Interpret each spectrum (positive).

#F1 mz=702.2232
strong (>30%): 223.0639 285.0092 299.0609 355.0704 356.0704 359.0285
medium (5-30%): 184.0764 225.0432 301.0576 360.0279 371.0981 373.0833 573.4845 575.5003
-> Reads as siloxane background ion. Confidence 0.95. Retention 14.4 min.

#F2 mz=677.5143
strong (>30%): 677.5056 [C37H70N2NaO7+ precursor]
medium (5-30%): 348.2498 435.2803 [C22H40N2NaO5+] 573.4802 590.4686 [C34H65NNaO5+] 591.4556 659.4946 [C37H68N2NaO6+]
weak (<5%): 128.0281 436.2789 549.3018 592.4965 604.1384 675.5191
-> Ion C37H70N2NaO7+, likely [M+Na]+ of C37H70N2O7; structure open. Likely class: Carboxylic acids and derivatives. This scan alone may not settle the call. Confidence 0.90. Retention 15.9 min.
Structure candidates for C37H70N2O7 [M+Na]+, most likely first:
  CC(C)CCCCCCCCCCCC(=O)OC(CCCCCCCCCCCC(C)C)CC(=O)NCC(=O)NC(CO)C(=O)O: 0.39
  NAGlySer 15:0/17:0, CCCCCCCCCCCCCCC(=O)OC(CCCCCCCC)CCCCCCCC(=O)NCC(=O)NC(CO)C(=O)O: 0.06
  CCCC(C)CCCCCCCCCC(CC(=O)NCC(=O)NC(CO)C(=O)O)OC(=O)CCCCCCCCCCCC(C)C: 0.04
  other: 0.51

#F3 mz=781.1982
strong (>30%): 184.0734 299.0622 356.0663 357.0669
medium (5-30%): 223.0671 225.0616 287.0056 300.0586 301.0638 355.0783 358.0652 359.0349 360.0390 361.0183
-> Reads as siloxane background ion. This scan alone may not settle the call. Confidence 0.93. Retention 15.4 min.

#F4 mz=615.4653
strong (>30%): 335.2253 [C20H31O4+] 337.2327 [C18H34NaO4+] 483.3538 613.4500
medium (5-30%): 150.0789 175.1411 187.1488 [C14H19+] 201.0903 243.7501 317.2082 336.2069
-> Best ion formula, uncertain: C36H64NaO6+. This scan alone may not settle the call. Confidence 0.72. Retention 13.1 min.

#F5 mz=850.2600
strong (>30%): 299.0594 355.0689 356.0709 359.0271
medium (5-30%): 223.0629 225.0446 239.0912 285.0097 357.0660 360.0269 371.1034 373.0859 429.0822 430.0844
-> Reads as siloxane background ion. Confidence 0.95. Retention 16.2 min.

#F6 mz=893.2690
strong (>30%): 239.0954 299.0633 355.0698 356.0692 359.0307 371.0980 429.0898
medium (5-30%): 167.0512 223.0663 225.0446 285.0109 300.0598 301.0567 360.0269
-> Reads as siloxane background ion. Confidence 0.95. Retention 16.2 min.

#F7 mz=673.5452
strong (>30%): 299.2584 [C18H35O3+] 357.2797 [C24H37O2+]
medium (5-30%): 141.1251 193.1097 195.1362 [C12H19O2+] 219.1369 [C14H19O2+] 243.2065 248.1750 253.2521 [C17H33O+] 263.2372 [C18H31O+] 281.2469 [C18H33O2+] 283.2612 [C18H35O2+] 300.2493 358.2836
-> Best ion formula, uncertain: C42H73O6+. This scan alone may not settle the call. Confidence 0.63. Retention 14.9 min.

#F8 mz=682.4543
strong (>30%): 109.1008 [C8H13+] 138.0542 [C7H8NO2+] 189.1643 [C14H21+] 201.1640 [C15H21+] 203.1797 [C15H23+] 215.1794 [C16H23+] 405.3515 [C30H45+] 423.3616 [C30H47O+] 527.3887 [C37H51O2+]
medium (5-30%): 161.1335 [C12H17+] 187.1485 [C14H19+] 217.1938 [C16H25+] 406.3531 528.3931
-> Tentatively 7-Epizucchini factor A, CC1(COC(=O)c2ccccc2)CCC2(C)CCC3(C)C4=C(CCC3(C)C2C1)C1(C)CCC(OC(=O)c2ccc(N)cc2)C(C)(C)C1CC4O or a related isomer (C44H59NO5, [M+H]+). Confidence 0.51. Retention 13.2 min.
Structure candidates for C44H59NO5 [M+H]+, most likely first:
  7-Epizucchini factor A, CC1(COC(=O)c2ccccc2)CCC2(C)CCC3(C)C4=C(CCC3(C)C2C1)C1(C)CCC(OC(=O)c2ccc(N)cc2)C(C)(C)C1CC4O: 0.30
  other: 0.70

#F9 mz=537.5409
strong (>30%): 282.2798 [C18H36NO+] 283.2840
medium (5-30%): 281.2950 [C18H37N2+] 299.3059 [C18H39N2O+]
weak (<5%): 254.2398 264.2691 284.2544 284.2939 300.3091 310.3153 311.2899 537.5356 [C34H69N2O2+ precursor]
-> Tentatively N-[2-(hexadecanoylamino)ethyl]hexadecanamide, CCCCCCCCCCCCCCCC(=O)NCCNC(=O)CCCCCCCCCCCCCCC or a related isomer (C34H68N2O2, [M+H]+). Likely class: Fatty Acyls. Confidence 0.51. Retention 15.2 min.
Structure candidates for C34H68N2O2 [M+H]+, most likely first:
  N-[2-(hexadecanoylamino)ethyl]hexadecanamide, CCCCCCCCCCCCCCCC(=O)NCCNC(=O)CCCCCCCCCCCCCCC: 0.50
  other: 0.50

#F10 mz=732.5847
strong (>30%): 339.2692 [C24H35O+] 414.3016 [C26H40NO3+] 415.3038
medium (5-30%): 149.1326 [C11H17+] 158.0797 [C7H12NO3+] 161.1305 [C12H17+] 184.0750 [C12H10NO+] 201.1650 [C15H21+] 215.1790 [C16H23+] 252.1578 [C14H22NO3+] 278.1754 [C16H24NO3+] 304.1916 [C18H26NO3+] 321.2582 [C24H33+] 340.2692
-> Ion C44H78NO7+, likely [M+H]+ of C44H77NO7; structure open. Confidence 0.86. Retention 13.8 min.
Structure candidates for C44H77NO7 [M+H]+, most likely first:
  CCCCCCC(O)CCCCCCCCCCC(=O)OC1CCC2(C)C(CCC3C2CC(O)C2(C)C(C(C)CCC(=O)NCC(=O)O)CCC32)C1 (in silico): 0.16
  other: 0.84

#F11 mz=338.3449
strong (>30%): 282.2792 [C18H36NO+] 338.3422 [C22H44NO+ precursor]
medium (5-30%): 95.0837 [C7H11+] 97.1002 [C7H13+] 100.0757 [C5H10NO+] 107.0872 [C8H11+] 109.1012 [C8H13+] 111.1104 128.1083 [C7H14NO+] 135.1212 283.2798 284.2851
weak (<5%): 139.0958 184.0757
-> Ion C22H44NO+, likely [M+H]+ of C22H43NO; structure open. Confidence 0.87. Retention 13.6 min.

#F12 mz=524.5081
strong (>30%): 264.2680 [C18H34N+]
medium (5-30%): 252.2671 [C17H34N+] 265.2757 282.2780 [C18H36NO+]
weak (<5%): 264.2206 265.2255 266.2821 283.2816 507.4962
-> A weak lead: Cer 33:1;O2, C33H65NO3, [M+H]+. This scan alone may not settle the call. Confidence 0.52. Retention 16.3 min.

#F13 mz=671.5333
strong (>30%): 309.2581 [C23H33+] 337.2532 [C24H33O+] 355.2637 [C24H35O2+]
medium (5-30%): 215.1788 [C16H23+] 245.1539 [C16H21O2+] 253.2513 [C17H33O+] 286.0281 299.2555 [C18H35O3+] 310.2652 310.3120 319.2422 [C24H31+] 356.2677 373.2709 [C24H37O3+] 654.5452
-> Ion C42H71O6+, likely [M+H]+ of C42H70O6; structure open. Likely class: Steroids and steroid derivatives. Confidence 0.90. Retention 14.7 min.
Structure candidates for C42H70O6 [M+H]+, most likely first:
  CCCCCCC(O)CC=CCCCCCCCC(=O)OC1CCC2(C)C(CCC3C2CC(=O)C2(C)C(C(C)CCC(=O)O)CCC32)C1 (in silico): 0.13
  other: 0.87

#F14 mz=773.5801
strong (>30%): 184.0731 [C5H15NO4P+] 397.2717 600.4991 606.4256 607.4121 [C30H60N2O8P+]
medium (5-30%): 86.0989 116.0814 127.1040 161.1116 175.1395 185.0775 191.1638 [C10H23O3+] 494.9898 574.4740
-> Best ion formula, uncertain: C42H82N2O8P+. Confidence 0.64. Retention 15.1 min.

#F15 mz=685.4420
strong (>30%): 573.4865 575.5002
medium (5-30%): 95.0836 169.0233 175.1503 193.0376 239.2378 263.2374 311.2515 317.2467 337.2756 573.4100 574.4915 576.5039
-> Best ion formula, uncertain: C37H66O9P+. This scan alone may not settle the call. Some main peaks are unassigned, so the spectrum may be mixed. Retention 15.6 min.

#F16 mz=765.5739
strong (>30%): 309.2581 [C23H33+] 355.2627 [C24H35O2+] 357.2774 [C24H37O2+] 373.2727 [C24H37O3+] 391.2836 [C24H39O4+]
medium (5-30%): 184.0756 215.1811 [C16H23+] 221.1524 [C14H21O2+] 310.2607 337.2513 [C24H33O+] 356.2707 358.2833 374.2776 392.2872
-> Best ion formula, uncertain: C48H77O7+. Confidence 0.76. Retention 12.6 min.

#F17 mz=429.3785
strong (>30%): 165.0907 [C10H13O2+]
medium (5-30%): 135.0798 [C9H11O+] 137.0956 [C9H13O+] 149.0947 [C10H13O+] 163.1119 [C11H15O+] 164.0823 166.0929 173.1332 [C13H17+] 175.1136 [C12H15O+] 177.0913 [C11H13O2+] 187.1123 [C13H15O+] 191.1066 [C12H15O2+] 205.1221 [C13H17O2+] 219.1365 [C14H19O2+]
-> Ion C29H49O2+, likely [M+H]+ of C29H48O2; structure open. Likely class: Prenol lipids. Confidence 0.73. Retention 16.5 min.
Structure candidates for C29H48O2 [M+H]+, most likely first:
  C=C(C)CCCC(C)CCCC(C)CCCC1(C)CCc2c(C)c(O)c(C)c(C)c2O1: 0.30
  C=C(C)C(CCC(C)CCCC(C)C)CCC1(C)CCc2c(C)c(O)c(C)c(C)c2O1: 0.03
  other: 0.67

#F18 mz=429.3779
strong (>30%): 165.0900 [C10H13O2+]
medium (5-30%): 135.0756 149.0943 [C10H13O+] 151.0730 163.1117 [C11H15O+] 165.0536 166.0911 167.0680 175.0746 [C11H11O2+] 177.0900 [C11H13O2+] 187.1152 191.1039 205.1234 [C13H17O2+] 219.1415
-> Best ion formula, uncertain: C29H49O2+. Confidence 0.58. Retention 15.7 min.
Structure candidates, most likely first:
  Cc1c(C)c2c(c(C)c1O)C=CC(C)(CCCC(C)CCCC(C)CCCC(C)C)O2 as [M+H]+: 0.30
  Tocopherylquinone, CC1=C(C)C(=O)C(CCC(C)(O)CCCC(C)CCCC(C)CCCC(C)C)=C(C)C1=O as [M+H-H2O]+: 0.07
  other: 0.63

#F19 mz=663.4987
strong (>30%): 663.4938 [C36H68N2NaO7+ precursor]
medium (5-30%): 403.2487 [C22H36NaO5+] 421.2678 [C21H38N2NaO5+] 435.2841 [C22H40N2NaO5+] 494.4960 [C32H64NO2+] 495.2672 551.3282 576.4608 577.4561 645.4926
weak (<5%): 128.0173 [CH6NO6+] 217.1931 255.1458 559.4547 [C32H63O7+]
-> Best ion formula, uncertain: C36H68N2NaO7+. This scan alone may not settle the call. Confidence 0.67. Retention 15.5 min.
Structure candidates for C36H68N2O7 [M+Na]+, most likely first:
  CC(C)CCCCCCCCCCCC(=O)OC(CCCCCCCCCCC(C)C)CC(=O)NCC(=O)NC(CO)C(=O)O: 0.19
  Topostin D (D640), CCCCCCCCCCCCCC(CC(=O)NCC(=O)NC(CO)C(=O)O)OC(=O)CCCCCCCCCCCC(C)C: 0.04
  other: 0.77

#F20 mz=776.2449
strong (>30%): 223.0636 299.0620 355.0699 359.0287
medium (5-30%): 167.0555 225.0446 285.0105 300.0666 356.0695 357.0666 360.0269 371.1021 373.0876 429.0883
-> Reads as siloxane background ion. Confidence 0.95. Retention 15.4 min.

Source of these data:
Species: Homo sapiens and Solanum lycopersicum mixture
Acquired on: maXis
Preparation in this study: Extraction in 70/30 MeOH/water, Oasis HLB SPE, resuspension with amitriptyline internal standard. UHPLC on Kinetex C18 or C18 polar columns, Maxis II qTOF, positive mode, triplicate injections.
Serum percent: 0
Material: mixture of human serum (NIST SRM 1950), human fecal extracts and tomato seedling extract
Extract: 70/30 methanol/water, SPE Oasis HLB
Dataset: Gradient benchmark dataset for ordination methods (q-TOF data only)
